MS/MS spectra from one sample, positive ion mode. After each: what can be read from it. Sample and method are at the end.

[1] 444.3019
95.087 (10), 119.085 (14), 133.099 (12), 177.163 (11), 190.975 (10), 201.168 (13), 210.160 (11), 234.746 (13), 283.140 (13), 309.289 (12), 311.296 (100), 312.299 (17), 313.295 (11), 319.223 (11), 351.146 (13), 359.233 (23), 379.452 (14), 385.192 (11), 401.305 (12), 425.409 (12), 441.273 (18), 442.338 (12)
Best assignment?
Best ion formula, uncertain: C20H46NO7S+. Another ion of the same compound would help confirm this. Observed at 427 s.

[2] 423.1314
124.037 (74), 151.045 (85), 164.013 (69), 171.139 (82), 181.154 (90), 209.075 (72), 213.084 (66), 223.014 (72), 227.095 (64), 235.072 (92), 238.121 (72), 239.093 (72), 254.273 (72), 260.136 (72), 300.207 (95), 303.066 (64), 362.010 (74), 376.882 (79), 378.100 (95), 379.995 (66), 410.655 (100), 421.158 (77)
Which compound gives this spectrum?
Best ion formula, uncertain: C20H23O10+. A better scan would help confirm this. Some main peaks are unassigned, so the spectrum may be mixed. Observed at 146 s.

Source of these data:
Source given for the study: Homo sapiens
MS platform: maXis
Preparation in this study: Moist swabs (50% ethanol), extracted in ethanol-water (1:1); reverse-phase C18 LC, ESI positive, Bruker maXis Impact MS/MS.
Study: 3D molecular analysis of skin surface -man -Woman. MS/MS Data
